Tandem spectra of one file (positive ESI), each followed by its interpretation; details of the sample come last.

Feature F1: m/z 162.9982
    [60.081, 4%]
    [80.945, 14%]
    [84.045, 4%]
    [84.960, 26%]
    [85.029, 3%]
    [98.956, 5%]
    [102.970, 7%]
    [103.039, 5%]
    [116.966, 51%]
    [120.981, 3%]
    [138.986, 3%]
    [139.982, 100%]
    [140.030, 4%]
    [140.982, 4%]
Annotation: Likely inorganic or metal-containing ion. A better scan would help confirm this. Eluted at 41 s.

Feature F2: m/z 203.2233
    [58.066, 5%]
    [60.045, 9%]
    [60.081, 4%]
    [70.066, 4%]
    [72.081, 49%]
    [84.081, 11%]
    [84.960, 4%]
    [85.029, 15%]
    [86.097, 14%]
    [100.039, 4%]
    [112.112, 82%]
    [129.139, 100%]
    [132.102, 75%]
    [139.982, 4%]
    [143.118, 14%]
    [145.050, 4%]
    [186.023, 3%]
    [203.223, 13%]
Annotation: Best structure, with high confidence: Spermine, NCCCNCCCCNCCCN (C10H26N4, [M+H]+). Eluted at 42 s.

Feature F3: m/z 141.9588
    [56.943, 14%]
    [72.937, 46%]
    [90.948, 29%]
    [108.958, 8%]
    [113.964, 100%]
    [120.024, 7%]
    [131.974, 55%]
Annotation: Likely inorganic or metal-containing ion. Eluted at 43 s.

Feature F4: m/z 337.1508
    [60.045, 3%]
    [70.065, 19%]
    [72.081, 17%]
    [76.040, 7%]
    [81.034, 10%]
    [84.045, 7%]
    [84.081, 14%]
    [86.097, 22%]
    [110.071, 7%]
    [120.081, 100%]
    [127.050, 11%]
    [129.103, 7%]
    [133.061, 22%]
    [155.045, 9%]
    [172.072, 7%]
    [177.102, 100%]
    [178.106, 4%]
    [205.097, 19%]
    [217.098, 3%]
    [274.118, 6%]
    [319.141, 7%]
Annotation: Tentatively NCC(=O)NC(Cc1ccccc1)C(=O)NCC(=O)NCC(=O)O or a related isomer (C15H20N4O5, [M+H]+). Likely class: Polypeptides. Eluted at 44 s.
Peak formulas, by exact mass: 70.065 = C4H8N+; 72.081 = C4H10N+; 76.040 = C2H6NO2+; 81.034 = C5H5O+; 84.045 = C4H6NO+; 84.081 = C5H10N+; 86.097 = C5H12N+; 110.071 = C5H8N3+; 120.081 = C8H10N+; 127.050 = C5H7N2O2+; 129.103 = C6H13N2O+; 133.061 = C4H9N2O3+; 155.045 = C6H7N2O3+; 172.072 = C6H10N3O3+; 177.102 = C10H13N2O+; 205.097 = C11H13N2O2+; 274.118 = C14H16N3O3+ (loss of CH5NO2); 319.141 = C15H19N4O4+ (loss of H2O)
Ranked candidates for C15H20N4O5 [M+H]+: NCC(=O)NC(Cc1ccccc1)C(=O)NCC(=O)NCC(=O)O 0.51; not listed 0.49

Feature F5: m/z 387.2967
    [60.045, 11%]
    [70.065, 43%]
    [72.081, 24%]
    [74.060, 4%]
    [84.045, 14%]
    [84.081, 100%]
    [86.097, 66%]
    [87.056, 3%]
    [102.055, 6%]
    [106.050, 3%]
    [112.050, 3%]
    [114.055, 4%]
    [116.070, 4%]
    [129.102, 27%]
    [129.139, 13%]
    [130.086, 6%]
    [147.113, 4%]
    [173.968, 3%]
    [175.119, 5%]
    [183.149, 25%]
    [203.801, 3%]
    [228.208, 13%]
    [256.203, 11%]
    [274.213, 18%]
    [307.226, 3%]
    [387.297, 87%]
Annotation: C19H39N4O4+; most likely C19H38N4O4 as [M+H]+. No structure assigned. Eluted at 46 s.
Peak formulas, by exact mass: 60.045 = C2H6NO+; 70.065 = C4H8N+; 72.081 = C4H10N+; 74.060 = C3H8NO+; 84.045 = C4H6NO+; 84.081 = C5H10N+; 86.097 = C5H12N+; 102.055 = C4H8NO2+; 114.055 = C5H8NO2+; 129.102 = C6H13N2O+; 129.139 = C7H17N2+; 130.086 = C6H12NO2+; 147.113 = C6H15N2O2+; 175.119 = C6H15N4O2+; 183.149 = C10H19N2O+; 228.208 = C12H26N3O+; 256.203 = C13H26N3O2+; 274.213 = C13H28N3O3+; 387.297 = precursor
Ranked candidates for C19H38N4O4 [M+H]+: CCC(C)C(NC(=O)C(NC(=O)C(N)CCCCN(C)C)C(C)C)C(=O)O (in silico) 0.05; CC(C)CC(NC(=O)C(NC(=O)C(N)CCCCN(C)C)C(C)C)C(=O)O (in silico) 0.05; not listed 0.90

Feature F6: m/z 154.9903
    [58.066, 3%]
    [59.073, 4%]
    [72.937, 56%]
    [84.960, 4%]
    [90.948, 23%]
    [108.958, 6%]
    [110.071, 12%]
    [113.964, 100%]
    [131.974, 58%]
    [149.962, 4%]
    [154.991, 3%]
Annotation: Likely inorganic or metal-containing ion. Eluted at 47 s.

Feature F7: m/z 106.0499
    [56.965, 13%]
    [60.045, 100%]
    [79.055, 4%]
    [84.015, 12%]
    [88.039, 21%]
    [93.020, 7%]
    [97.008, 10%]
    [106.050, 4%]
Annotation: [M+H]+ of C3H7NO3; best candidate, uncertain: SERINE, NC(CO)C(=O)O. Likely class: Carboxylic acids and derivatives. Eluted at 47 s.
Peak formulas, by exact mass: 60.045 = C2H6NO+ (loss of CH2O2); 88.039 = C3H6NO2+ (loss of H2O); 106.050 = precursor
Ranked candidates for C3H7NO3 [M+H]+: SERINE, NC(CO)C(=O)O 0.67; not listed 0.33

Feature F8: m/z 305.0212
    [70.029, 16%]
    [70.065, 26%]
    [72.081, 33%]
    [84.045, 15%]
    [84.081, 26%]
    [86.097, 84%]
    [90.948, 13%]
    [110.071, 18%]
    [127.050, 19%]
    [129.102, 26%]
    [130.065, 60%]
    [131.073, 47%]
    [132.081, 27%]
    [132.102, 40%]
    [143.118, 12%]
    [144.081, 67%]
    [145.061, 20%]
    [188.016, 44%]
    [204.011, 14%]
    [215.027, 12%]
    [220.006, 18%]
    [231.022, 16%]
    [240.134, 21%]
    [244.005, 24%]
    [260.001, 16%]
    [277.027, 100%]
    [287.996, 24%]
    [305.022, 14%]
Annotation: Likely iron adduct ion: FeC12H13N2O4+. A better scan would help confirm this. Eluted at 50 s.

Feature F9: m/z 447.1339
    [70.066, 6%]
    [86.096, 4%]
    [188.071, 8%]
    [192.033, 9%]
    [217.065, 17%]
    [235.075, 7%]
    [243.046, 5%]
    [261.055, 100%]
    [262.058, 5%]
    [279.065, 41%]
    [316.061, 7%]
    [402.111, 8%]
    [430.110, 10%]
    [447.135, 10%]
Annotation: Formula candidates: C20H23N4O6S+ 0.73. Under C20H23N4O6S+: assigned ions: 402.111 C19H20N3O5S+, 192.033 C6H10NO4S+, 188.071 C11H10NO2+, 86.096 C5H12N+, 70.066 C4H8N+. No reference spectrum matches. Eluted at 51 s.

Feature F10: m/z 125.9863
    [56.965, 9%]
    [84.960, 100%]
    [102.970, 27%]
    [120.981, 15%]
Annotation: Likely calcium adduct ion: CaC3H4NO2+. Eluted at 53 s.

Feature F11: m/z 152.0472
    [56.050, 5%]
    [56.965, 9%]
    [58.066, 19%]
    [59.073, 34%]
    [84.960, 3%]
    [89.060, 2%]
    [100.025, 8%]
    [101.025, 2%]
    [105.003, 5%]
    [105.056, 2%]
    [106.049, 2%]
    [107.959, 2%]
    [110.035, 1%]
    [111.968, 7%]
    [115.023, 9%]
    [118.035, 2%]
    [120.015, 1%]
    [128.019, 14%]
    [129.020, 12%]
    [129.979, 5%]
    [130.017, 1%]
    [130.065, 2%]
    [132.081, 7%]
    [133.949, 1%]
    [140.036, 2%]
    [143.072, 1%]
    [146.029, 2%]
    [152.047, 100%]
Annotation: Ion formula C6H11KNO+; adduct and structure open. Another ion of the same compound would help confirm this. Eluted at 54 s.

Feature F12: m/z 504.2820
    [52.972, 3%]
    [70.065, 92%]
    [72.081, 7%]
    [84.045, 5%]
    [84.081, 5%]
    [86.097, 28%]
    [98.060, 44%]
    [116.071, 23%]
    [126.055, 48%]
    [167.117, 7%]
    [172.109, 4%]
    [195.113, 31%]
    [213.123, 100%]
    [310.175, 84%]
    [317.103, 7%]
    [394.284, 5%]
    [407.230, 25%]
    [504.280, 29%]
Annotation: Likely O=C(O)C1CCCN1C(=O)C1CCCN1C(=O)C1CCCN1C(=O)C1CCCN1C(=O)C1CCCN1 or a close isomer (C25H37N5O6, [M+H]+). Eluted at 55 s.
Peak formulas, by exact mass: 70.065 = C4H8N+; 72.081 = C4H10N+; 84.045 = C4H6NO+; 84.081 = C5H10N+; 86.097 = C5H12N+; 98.060 = C5H8NO+; 116.071 = C5H10NO2+; 126.055 = C6H8NO2+; 167.117 = C9H15N2O+; 172.109 = C7H14N3O2+; 195.113 = C10H15N2O2+; 213.123 = C10H17N2O3+; 310.175 = C15H24N3O4+; 317.103 = C17H17O6+; 504.280 = precursor
Ranked candidates for C25H37N5O6 [M+H]+: O=C(O)C1CCCN1C(=O)C1CCCN1C(=O)C1CCCN1C(=O)C1CCCN1C(=O)C1CCCN1 0.78; not listed 0.22

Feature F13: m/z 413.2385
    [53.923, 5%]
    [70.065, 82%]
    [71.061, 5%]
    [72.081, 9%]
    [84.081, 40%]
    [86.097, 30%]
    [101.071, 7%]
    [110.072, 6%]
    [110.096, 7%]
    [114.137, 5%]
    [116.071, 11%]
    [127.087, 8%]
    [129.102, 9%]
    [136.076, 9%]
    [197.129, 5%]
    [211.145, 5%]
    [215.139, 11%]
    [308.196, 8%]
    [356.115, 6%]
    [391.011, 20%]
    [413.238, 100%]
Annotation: By mass alone: 136.076 C8H10NO+, 129.102 C6H13N2O+, 127.087 C6H11N2O+, 116.071 C5H10NO2+, 110.096 C7H12N+, 101.071 C4H9N2O+, 86.097 C5H12N+, 84.081 C5H10N+, 72.081 C4H10N+, 71.061 C3H7N2+, 70.065 C4H8N+. Commonly read as 86.097 (leucine or isoleucine immonium), 84.081 (lysine or pipecolate immonium), 70.065 (proline immonium), though other structures fit. No confident formula. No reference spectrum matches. Eluted at 56 s.

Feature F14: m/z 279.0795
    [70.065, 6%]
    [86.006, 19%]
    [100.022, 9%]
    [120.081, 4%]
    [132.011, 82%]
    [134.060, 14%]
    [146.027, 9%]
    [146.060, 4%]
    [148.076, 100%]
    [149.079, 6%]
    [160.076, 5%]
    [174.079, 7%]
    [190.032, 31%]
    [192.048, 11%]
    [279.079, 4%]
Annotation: Likely O=C(O)C1CSC(Cc2c[nH]c3ccc(O)cc23)N1 (C13H14N2O3S, [M+H]+). Likely class: Carboxylic acids and derivatives. Eluted at 57 s.
Peak formulas, by exact mass: 70.065 = C4H8N+; 86.006 = C3H4NS+; 100.022 = C4H6NS+; 120.081 = C8H10N+; 132.011 = C4H6NO2S+; 134.060 = C8H8NO+; 146.027 = C5H8NO2S+; 146.060 = C9H8NO+; 148.076 = C9H10NO+; 160.076 = C10H10NO+; 190.032 = C10H8NOS+ (loss of C3H7NO2); 192.048 = C10H10NOS+ (loss of C3H5NO2); 279.079 = precursor
Ranked candidates for C13H14N2O3S [M+H]+: O=C(O)C1CSC(Cc2c[nH]c3ccc(O)cc23)N1 0.70; not listed 0.30

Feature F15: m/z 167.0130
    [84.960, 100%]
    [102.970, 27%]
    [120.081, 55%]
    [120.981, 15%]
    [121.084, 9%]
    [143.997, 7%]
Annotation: Likely calcium adduct ion: CaC5H7N2O2+. Eluted at 57 s.

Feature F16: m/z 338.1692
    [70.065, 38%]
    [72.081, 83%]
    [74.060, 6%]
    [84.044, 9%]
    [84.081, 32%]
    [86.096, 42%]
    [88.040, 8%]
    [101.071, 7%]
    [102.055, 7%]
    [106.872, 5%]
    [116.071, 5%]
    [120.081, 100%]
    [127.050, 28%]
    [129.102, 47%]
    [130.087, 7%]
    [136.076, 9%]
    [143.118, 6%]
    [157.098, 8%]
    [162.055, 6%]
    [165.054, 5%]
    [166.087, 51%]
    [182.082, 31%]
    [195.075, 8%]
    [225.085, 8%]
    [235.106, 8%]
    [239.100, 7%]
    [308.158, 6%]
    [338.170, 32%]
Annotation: Tentatively Val-Gly-Tyr, CC(C)C(N)C(=O)NCC(=O)NC(Cc1ccc(O)cc1)C(=O)O or a related isomer (C16H23N3O5, [M+H]+). Eluted at 59 s.
Peak formulas, by exact mass: 70.065 = C4H8N+; 72.081 = C4H10N+; 74.060 = C3H8NO+; 84.044 = C4H6NO+; 84.081 = C5H10N+; 86.096 = C5H12N+; 88.040 = C3H6NO2+; 101.071 = C4H9N2O+; 102.055 = C4H8NO2+; 116.071 = C5H10NO2+; 120.081 = C8H10N+; 127.050 = C5H7N2O2+; 129.102 = C6H13N2O+; 130.087 = C6H12NO2+; 136.076 = C8H10NO+; 143.118 = C7H15N2O+; 157.098 = C7H13N2O2+; 162.055 = C9H8NO2+; 165.054 = C9H9O3+; 166.087 = C9H12NO2+; 182.082 = C9H12NO3+; 338.170 = precursor
Ranked candidates for C16H23N3O5 [M+H]+: Val-Gly-Tyr, CC(C)C(N)C(=O)NCC(=O)NC(Cc1ccc(O)cc1)C(=O)O 0.34; Gly-Val-Tyr, CC(C)C(NC(=O)CN)C(=O)NC(Cc1ccc(O)cc1)C(=O)O 0.08; not listed 0.58

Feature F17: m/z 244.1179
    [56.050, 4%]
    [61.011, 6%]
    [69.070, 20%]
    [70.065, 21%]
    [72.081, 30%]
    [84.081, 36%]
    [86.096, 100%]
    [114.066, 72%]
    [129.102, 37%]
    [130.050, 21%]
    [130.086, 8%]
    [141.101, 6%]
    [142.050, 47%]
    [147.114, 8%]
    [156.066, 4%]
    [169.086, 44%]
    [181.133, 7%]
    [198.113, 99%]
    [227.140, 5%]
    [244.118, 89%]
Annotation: C11H18NO5+; most likely C11H17NO5 as [M+H]+. No structure assigned. Likely class: Carboxylic acids and derivatives. Eluted at 59 s.
Peak formulas, by exact mass: 69.070 = C5H9+; 70.065 = C4H8N+; 72.081 = C4H10N+; 84.081 = C5H10N+; 86.096 = C5H12N+; 130.050 = C5H8NO3+; 130.086 = C6H12NO2+; 142.050 = C6H8NO3+; 156.066 = C7H10NO3+ (loss of C4H8O2); 169.086 = C9H13O3+ (loss of C2H5NO2); 198.113 = C10H16NO3+ (loss of CH2O2); 244.118 = precursor

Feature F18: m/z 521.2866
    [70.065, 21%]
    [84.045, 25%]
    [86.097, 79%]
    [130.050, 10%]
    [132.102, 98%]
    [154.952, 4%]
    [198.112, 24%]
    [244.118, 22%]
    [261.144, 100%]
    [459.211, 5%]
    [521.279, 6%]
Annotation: Possibly a dimer of the ion at 261.144. By mass alone: 130.050 C5H8NO3+, 86.097 C5H12N+, 84.045 C4H6NO+, 70.065 C4H8N+. Commonly read as 86.097 (leucine or isoleucine immonium), 84.045 (glutamate or glutamine fragment), 70.065 (proline immonium), though other structures fit. Formula candidates: C27H41N2O8+ 0.27. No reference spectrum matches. Eluted at 60 s.

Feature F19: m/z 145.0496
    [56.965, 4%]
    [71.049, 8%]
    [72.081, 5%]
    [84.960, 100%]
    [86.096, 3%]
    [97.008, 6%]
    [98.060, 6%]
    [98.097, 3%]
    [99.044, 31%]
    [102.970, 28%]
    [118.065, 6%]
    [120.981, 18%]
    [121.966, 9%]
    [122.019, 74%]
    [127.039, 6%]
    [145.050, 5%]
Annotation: Ion formula probably C6H9O4+. Much of the strong signal is not assigned to this ion. Eluted at 61 s.
